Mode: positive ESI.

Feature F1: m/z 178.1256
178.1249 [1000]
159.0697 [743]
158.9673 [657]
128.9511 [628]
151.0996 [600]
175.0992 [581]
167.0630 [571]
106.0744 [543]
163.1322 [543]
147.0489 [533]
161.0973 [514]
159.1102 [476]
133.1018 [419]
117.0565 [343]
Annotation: Losses from the precursor: NH3 to 161.0973. Elutes at 1.3 min.

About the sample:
Sample origin: Homo sapiens
Mass spectrometer: maXis
Study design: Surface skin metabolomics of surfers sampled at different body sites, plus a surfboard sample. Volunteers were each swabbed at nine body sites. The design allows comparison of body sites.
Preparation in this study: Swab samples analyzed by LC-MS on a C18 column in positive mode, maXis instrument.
Method: C18 column, positive mode, maXis
Material: surfboard swab
Project: Surferbiome London
MassIVE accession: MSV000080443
